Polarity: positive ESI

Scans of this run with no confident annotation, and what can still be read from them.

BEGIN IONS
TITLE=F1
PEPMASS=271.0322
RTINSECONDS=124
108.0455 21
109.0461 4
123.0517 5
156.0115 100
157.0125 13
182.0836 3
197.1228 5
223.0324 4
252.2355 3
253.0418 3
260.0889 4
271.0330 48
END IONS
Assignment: [M+H]+ of C9H10N4O2S2; best candidate, uncertain: sulfamethizole, Cc1nnc(NS(=O)(=O)c2ccc(N)cc2)s1. A better scan would help confirm this.
Peaks: 271.0330 C9H11N4O2S2+ precursor | 156.0115 C6H6NO2S+
Chance of each structure for C9H10N4O2S2 [M+H]+: sulfamethizole, Cc1nnc(NS(=O)(=O)c2ccc(N)cc2)s1 54% | something else 46%

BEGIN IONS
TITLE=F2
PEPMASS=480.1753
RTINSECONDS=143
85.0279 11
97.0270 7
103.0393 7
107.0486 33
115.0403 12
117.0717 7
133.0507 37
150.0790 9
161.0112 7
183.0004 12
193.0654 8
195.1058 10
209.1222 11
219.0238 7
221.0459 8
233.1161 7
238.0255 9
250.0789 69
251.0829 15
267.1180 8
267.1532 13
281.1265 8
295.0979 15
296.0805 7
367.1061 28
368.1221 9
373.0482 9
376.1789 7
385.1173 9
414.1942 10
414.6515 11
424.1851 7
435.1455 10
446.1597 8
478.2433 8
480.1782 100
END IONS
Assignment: By mass alone: 133.0507 C6H5N4+, 103.0393 C4H7O3+, 85.0279 C4H5O2+. No confident formula. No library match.

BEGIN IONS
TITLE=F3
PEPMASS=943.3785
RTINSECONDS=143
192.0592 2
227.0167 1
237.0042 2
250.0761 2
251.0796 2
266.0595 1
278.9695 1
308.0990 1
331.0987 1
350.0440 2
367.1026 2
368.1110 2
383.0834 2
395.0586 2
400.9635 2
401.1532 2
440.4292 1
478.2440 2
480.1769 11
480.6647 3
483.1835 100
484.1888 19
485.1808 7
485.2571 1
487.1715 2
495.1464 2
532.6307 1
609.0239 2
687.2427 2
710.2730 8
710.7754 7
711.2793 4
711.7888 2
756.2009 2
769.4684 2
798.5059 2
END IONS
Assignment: [2M+Na]+ of C21H32O11; a weak lead is CC(CCc1ccc(O)cc1)OC1OC(COC2OCC(O)(CO)C2O)C(O)C(O)C1O or something close to it. Another ion of the same compound would help confirm this.
Peaks: 711.2793 C32H48NaO16+ | 485.1808 C26H29O9+ | 480.1769 C27H28O8+•

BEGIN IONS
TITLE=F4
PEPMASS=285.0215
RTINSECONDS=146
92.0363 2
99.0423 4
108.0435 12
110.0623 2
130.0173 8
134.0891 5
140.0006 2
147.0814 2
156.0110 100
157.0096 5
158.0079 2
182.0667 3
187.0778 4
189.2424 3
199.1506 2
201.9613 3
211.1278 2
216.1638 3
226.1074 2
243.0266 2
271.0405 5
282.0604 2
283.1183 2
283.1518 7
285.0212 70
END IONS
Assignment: [M+H]+ of C10H9ClN4O2S, probably Sulfachloropyridazine, Nc1ccc(S(=O)(=O)Nc2ccc(Cl)nn2)cc1. Class: Benzene and substituted derivatives. A better scan would help confirm this.
Peaks: 285.0212 C10H10ClN4O2S+ precursor | 156.0110 C6H6NO2S+ (*S(=O)(=O)c1ccc(N)cc1) | 108.0435 C6H6NO+
Chance of each structure for C10H9ClN4O2S [M+H]+: Sulfachloropyridazine, Nc1ccc(S(=O)(=O)Nc2ccc(Cl)nn2)cc1 77% | Sulfaclozine, Nc1ccc(S(=O)(=O)Nc2cncc(Cl)n2)cc1 10% | something else 13%

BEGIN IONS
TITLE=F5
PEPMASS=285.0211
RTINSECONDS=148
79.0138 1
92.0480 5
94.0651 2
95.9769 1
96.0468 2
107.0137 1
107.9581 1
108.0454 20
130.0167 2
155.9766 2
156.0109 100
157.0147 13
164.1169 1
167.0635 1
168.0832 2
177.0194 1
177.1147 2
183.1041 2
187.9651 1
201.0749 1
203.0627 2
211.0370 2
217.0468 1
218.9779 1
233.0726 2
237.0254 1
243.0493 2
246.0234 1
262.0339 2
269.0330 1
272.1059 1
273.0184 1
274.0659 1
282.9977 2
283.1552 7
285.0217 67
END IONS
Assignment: [M+H]+ of C10H9ClN4O2S; best candidate, uncertain: Sulfachloropyridazine, Nc1ccc(S(=O)(=O)Nc2ccc(Cl)nn2)cc1. A better scan would help confirm this.
Peaks: 285.0217 C10H10ClN4O2S+ precursor | 156.0109 C6H6NO2S+
Chance of each structure for C10H9ClN4O2S [M+H]+: Sulfachloropyridazine, Nc1ccc(S(=O)(=O)Nc2ccc(Cl)nn2)cc1 54% | Sulfaclozine, Nc1ccc(S(=O)(=O)Nc2cncc(Cl)n2)cc1 31% | sulfachlorpyrazine, Nc1ccc(S(=O)(=O)Nc2cnc(Cl)cn2)cc1 3% | something else 12%

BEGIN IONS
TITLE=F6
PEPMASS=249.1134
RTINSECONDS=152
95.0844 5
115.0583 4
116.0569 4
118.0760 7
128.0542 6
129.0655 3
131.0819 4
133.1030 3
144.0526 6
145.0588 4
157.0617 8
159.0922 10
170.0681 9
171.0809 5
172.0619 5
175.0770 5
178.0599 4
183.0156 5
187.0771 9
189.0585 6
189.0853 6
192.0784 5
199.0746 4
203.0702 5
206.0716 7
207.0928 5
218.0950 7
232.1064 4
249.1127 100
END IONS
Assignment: Ion formula C14H17O4+; adduct and structure open. A better scan would help confirm this.

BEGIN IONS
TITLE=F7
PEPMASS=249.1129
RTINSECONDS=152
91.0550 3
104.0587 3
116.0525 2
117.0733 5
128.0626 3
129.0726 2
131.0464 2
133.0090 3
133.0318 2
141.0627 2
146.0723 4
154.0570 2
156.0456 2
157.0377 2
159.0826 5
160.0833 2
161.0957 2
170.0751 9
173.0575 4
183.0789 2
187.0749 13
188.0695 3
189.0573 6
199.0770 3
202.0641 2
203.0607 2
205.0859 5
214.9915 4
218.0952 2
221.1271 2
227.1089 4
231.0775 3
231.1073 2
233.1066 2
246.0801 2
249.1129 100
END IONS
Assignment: Ion formula C14H17O4+; adduct and structure open. A better scan would help confirm this.

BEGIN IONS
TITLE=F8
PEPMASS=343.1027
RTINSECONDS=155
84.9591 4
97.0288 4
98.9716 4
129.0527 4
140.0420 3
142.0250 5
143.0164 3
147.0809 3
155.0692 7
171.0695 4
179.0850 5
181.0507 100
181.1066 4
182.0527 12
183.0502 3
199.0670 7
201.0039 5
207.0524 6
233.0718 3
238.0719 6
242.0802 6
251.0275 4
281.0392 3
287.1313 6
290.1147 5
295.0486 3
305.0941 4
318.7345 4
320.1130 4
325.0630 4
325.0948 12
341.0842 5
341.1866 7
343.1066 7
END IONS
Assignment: Tentative composition C15H19O9+. A better scan would help confirm this.

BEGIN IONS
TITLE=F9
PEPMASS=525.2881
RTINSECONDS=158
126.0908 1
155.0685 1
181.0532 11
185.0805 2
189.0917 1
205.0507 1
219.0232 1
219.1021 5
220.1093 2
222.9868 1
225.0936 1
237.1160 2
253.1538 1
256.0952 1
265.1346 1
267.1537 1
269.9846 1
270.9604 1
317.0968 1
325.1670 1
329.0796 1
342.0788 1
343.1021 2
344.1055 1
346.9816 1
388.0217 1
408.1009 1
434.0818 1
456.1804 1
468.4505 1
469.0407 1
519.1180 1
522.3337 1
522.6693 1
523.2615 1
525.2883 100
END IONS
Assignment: Ion formula C22H46NaO12+; adduct and structure open. Another ion of the same compound would help confirm this.

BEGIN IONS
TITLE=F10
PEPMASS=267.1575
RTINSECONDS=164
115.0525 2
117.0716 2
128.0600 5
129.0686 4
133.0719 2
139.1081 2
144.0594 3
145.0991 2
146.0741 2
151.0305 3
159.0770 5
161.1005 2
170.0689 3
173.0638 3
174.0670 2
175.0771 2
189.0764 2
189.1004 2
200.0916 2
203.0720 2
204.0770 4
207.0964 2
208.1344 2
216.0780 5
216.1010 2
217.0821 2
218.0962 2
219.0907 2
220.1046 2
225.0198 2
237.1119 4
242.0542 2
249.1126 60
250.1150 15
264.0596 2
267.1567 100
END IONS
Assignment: Tentative composition C13H24NaO4+. A better scan would help confirm this.

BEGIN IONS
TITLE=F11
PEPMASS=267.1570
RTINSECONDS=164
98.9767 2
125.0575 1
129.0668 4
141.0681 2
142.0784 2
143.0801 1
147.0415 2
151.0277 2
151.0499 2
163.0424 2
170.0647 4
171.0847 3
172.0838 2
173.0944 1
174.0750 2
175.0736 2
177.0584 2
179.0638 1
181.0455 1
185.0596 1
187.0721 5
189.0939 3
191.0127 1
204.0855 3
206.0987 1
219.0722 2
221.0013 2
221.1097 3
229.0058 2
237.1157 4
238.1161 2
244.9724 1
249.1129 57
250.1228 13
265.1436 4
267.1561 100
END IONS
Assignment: Tentative composition C13H24NaO4+. A better scan would help confirm this.

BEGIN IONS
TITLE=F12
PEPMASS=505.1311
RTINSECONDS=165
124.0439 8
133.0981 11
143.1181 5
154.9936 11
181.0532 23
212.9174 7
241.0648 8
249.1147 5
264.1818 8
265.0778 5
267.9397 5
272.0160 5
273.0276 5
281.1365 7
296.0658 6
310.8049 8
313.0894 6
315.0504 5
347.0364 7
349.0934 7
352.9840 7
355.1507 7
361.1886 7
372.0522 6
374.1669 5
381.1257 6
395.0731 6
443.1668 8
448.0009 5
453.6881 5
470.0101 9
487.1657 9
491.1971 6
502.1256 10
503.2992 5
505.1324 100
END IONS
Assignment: Tentative composition C22H26NaO12+. A better scan would help confirm this.

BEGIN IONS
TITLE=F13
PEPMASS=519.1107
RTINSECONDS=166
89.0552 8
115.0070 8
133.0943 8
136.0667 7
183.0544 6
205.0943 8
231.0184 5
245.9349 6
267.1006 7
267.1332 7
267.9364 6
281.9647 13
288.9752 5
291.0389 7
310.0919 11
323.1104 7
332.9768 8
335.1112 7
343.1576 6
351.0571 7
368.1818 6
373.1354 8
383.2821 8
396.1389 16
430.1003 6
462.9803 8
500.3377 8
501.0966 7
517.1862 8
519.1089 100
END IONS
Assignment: Tentative composition C22H24NaO13+. A better scan would help confirm this.

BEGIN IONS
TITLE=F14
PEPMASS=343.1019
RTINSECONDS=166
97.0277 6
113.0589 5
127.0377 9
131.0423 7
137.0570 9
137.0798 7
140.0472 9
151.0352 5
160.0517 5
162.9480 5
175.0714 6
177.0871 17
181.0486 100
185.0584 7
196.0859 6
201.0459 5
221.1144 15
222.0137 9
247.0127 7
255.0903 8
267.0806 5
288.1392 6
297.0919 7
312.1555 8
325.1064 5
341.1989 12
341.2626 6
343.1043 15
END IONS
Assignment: Tentative composition C15H19O9+.
Peaks: 343.1043 C15H19O9+ precursor | 185.0584 C12H9O2+ | 181.0486 C9H9O4+ | 137.0798 C5H13O4+ | 113.0589 C6H9O2+ | 97.0277 C5H5O2+

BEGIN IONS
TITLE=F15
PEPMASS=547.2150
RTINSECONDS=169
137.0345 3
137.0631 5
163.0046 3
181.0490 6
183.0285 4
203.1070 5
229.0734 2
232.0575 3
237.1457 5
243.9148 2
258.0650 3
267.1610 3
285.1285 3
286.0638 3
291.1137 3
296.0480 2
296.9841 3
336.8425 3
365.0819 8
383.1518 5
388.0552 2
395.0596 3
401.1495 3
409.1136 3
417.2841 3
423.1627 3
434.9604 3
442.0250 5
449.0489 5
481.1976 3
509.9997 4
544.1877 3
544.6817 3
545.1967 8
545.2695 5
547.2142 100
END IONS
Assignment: Ion formula C26H36NaO11+; adduct and structure open.

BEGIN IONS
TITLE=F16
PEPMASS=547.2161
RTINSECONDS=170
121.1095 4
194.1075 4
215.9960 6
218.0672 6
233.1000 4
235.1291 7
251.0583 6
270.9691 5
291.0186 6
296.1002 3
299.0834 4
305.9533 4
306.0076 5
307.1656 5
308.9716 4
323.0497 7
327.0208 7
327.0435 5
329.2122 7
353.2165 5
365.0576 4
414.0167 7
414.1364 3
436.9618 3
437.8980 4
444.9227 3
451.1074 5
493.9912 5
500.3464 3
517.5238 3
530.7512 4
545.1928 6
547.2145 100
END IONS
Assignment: Tentative composition C26H36NaO11+. A better scan would help confirm this.
